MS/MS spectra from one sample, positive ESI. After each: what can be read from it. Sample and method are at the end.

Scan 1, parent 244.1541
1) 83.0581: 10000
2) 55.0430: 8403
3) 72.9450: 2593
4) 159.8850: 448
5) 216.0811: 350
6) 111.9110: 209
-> Ion formula C12H22NO4+; adduct and structure open. This scan alone may not settle the call. Retention time: 53.6 min.

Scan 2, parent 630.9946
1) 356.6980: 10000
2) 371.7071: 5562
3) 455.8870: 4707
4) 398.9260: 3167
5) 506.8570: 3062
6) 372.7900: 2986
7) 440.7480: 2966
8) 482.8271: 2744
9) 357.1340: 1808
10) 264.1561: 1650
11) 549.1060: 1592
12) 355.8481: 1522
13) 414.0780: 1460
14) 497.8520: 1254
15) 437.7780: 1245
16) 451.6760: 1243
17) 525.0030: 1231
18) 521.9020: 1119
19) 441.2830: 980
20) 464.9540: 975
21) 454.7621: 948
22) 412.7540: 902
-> Likely inorganic or metal-containing ion. Retention time: 53.6 min.

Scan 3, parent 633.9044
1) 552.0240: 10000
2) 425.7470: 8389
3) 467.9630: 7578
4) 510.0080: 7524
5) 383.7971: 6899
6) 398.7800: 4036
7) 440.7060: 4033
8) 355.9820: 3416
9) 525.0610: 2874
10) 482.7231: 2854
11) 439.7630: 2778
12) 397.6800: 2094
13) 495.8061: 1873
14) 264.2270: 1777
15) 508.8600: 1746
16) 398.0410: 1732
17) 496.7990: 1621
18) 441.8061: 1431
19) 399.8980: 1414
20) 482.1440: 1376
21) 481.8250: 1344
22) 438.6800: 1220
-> Likely inorganic or metal-containing ion. Retention time: 53.6 min.

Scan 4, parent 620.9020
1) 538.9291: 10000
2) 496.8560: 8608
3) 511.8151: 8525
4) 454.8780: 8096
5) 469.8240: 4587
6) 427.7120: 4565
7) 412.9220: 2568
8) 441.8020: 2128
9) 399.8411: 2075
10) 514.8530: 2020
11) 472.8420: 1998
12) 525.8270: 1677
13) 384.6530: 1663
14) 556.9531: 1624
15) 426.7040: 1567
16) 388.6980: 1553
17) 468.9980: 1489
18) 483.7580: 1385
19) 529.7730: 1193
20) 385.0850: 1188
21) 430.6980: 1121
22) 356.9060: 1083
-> Likely inorganic or metal-containing ion. Retention time: 53.6 min.

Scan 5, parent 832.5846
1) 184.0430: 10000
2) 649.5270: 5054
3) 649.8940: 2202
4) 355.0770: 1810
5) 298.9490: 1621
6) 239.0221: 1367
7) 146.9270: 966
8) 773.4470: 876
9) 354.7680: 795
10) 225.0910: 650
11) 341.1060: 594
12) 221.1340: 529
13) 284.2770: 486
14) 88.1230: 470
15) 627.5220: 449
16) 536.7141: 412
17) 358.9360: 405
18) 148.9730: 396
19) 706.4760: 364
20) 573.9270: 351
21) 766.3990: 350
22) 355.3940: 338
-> Best ion formula, uncertain: C48H83NO8P+. This scan alone may not settle the call. Retention time: 53.6 min.

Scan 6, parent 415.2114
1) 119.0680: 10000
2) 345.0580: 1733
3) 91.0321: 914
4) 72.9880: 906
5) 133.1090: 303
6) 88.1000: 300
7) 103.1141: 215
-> Best ion formula, uncertain: C24H31O6+. This scan alone may not settle the call. Some main peaks are unassigned, so the spectrum may be mixed. Retention time: 53.6 min.

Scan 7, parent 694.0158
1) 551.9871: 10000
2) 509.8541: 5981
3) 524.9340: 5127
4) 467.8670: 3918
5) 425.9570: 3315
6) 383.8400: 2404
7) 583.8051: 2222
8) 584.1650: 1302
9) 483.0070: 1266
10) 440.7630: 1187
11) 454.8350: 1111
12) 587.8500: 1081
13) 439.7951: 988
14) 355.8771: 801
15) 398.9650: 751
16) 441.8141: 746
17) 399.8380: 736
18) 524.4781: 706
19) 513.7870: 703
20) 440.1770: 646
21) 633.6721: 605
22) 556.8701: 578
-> Likely inorganic or metal-containing ion. Retention time: 53.6 min.

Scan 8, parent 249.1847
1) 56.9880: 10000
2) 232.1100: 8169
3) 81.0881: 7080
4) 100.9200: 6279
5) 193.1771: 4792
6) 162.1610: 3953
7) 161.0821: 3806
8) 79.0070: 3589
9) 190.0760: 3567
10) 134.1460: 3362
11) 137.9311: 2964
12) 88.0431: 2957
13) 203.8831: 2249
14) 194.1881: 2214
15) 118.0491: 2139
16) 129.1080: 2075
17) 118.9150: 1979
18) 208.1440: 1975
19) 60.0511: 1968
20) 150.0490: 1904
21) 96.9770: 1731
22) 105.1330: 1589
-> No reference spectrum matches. No confident formula. Retention time: 53.6 min.

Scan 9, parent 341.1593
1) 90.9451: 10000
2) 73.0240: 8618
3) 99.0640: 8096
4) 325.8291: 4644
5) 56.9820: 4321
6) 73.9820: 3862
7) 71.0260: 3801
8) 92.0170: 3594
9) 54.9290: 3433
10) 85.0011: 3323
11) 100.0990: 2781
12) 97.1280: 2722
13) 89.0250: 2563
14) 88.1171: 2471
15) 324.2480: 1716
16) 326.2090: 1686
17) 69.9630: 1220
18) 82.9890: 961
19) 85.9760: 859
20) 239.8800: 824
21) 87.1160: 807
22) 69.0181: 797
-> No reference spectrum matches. No confident formula. Retention time: 53.6 min.

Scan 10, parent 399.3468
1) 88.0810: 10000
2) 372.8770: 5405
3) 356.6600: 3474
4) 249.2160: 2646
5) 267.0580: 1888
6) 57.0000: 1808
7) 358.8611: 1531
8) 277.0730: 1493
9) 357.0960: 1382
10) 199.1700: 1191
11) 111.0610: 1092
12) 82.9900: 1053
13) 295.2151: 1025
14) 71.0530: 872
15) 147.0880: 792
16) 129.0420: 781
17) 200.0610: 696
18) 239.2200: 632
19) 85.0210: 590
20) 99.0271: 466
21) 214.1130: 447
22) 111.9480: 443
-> Best ion formula, uncertain: C24H47O4+. Some main peaks are unassigned, so the spectrum may be mixed. Retention time: 53.6 min.

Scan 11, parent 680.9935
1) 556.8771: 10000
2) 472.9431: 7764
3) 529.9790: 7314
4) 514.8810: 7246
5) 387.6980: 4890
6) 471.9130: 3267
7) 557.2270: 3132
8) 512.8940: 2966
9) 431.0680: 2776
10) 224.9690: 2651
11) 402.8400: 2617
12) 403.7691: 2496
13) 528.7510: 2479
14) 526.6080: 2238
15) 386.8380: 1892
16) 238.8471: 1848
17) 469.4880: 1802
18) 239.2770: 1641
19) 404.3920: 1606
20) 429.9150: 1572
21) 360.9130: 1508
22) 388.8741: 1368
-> Likely inorganic or metal-containing ion. Retention time: 53.6 min.

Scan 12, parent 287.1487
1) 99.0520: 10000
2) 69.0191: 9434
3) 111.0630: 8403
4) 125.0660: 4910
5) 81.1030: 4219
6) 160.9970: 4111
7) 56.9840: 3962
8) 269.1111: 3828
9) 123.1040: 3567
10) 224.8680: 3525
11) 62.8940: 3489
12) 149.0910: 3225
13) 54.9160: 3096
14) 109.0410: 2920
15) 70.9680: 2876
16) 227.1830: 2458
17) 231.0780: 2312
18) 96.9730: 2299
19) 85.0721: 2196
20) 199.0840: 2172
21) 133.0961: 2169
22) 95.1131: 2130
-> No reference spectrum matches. No confident formula. Retention time: 53.6 min.

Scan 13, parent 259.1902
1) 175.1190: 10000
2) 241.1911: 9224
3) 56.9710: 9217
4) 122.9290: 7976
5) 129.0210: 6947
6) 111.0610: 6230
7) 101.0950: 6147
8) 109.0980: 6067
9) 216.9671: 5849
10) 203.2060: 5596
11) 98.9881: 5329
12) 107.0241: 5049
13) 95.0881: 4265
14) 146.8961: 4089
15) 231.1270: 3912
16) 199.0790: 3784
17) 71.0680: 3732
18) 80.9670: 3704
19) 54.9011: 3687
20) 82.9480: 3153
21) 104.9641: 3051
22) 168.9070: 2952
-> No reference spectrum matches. No confident formula. Retention time: 53.6 min.

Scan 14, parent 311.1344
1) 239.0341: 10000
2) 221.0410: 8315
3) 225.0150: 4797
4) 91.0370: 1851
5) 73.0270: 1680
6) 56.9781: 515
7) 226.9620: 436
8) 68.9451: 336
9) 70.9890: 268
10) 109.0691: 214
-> Likely siloxane background ion. This scan alone may not settle the call. Retention time: 53.6 min.

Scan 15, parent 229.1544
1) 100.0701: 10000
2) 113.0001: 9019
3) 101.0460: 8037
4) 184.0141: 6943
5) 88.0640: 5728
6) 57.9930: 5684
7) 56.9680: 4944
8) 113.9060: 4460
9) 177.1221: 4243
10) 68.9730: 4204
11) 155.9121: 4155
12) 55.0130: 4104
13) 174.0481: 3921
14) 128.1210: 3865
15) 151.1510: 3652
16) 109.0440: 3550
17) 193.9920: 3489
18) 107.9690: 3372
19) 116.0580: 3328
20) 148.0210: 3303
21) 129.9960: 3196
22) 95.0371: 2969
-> Best ion formula, uncertain: C11H21N2O3+. This scan alone may not settle the call. Some main peaks are unassigned, so the spectrum may be mixed. Retention time: 53.6 min.

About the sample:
Organism or sample type: Homo sapiens
Mass spectrometer: Orbitrap Eclipse
This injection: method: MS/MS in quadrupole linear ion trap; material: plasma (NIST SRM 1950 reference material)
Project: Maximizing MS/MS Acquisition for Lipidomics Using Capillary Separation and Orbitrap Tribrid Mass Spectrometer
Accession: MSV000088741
